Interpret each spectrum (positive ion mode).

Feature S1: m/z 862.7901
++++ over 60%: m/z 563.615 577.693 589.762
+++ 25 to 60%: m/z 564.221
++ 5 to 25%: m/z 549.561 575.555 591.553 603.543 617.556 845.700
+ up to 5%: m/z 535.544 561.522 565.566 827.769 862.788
The ion is C54H104NO6+. Eluted at 28.0 min.

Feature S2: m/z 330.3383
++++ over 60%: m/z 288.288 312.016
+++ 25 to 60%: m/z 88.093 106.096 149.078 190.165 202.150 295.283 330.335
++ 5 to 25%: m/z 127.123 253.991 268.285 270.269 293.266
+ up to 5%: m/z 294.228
Ion formula probably C20H44NO2+. Some main peaks are unassigned, so the spectrum may be mixed. Eluted at 28.0 min.

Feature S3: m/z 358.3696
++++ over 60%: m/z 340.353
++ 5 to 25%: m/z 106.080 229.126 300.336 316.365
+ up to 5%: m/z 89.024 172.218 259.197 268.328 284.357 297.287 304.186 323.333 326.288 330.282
Ion formula probably C22H48NO2+. Eluted at 28.0 min.

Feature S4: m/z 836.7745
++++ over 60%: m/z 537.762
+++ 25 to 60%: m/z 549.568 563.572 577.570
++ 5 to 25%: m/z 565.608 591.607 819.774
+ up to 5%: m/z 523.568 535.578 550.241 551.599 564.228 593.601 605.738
Ion formula probably C52H102NO6+. This scan alone may not settle the call. Some main peaks are unassigned, so the spectrum may be mixed. Eluted at 27.9 min.

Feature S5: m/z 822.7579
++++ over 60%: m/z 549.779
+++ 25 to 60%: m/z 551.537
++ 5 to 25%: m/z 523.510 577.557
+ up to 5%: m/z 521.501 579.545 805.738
The ion is C51H100NO6+. Some main peaks are unassigned, so the spectrum may be mixed. Eluted at 27.9 min.

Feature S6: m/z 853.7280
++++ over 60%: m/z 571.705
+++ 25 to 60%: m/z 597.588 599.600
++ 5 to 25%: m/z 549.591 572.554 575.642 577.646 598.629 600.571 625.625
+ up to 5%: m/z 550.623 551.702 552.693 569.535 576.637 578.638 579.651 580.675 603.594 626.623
The ion is C53H98NaO6+. This scan alone may not settle the call. Eluted at 27.8 min.

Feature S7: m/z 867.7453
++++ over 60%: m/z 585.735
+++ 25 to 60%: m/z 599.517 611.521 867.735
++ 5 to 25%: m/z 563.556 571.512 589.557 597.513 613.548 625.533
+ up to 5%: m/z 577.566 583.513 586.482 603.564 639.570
The ion is C54H100NaO6+. This scan alone may not settle the call. Eluted at 28.0 min.

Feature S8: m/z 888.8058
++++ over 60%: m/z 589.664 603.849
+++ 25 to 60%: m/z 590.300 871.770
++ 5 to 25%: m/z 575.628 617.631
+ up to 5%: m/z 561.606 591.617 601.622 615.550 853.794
Ion formula probably C56H106NO6+. Some main peaks are unassigned, so the spectrum may be mixed. Eluted at 28.0 min.

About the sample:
Sample origin: Homo sapiens
Instrument: LTQ Orbitrap Velos
This injection: material: cells; treatment: viral protein NSP7 plasmid; strain: HEK293T; time: 48 h
Title: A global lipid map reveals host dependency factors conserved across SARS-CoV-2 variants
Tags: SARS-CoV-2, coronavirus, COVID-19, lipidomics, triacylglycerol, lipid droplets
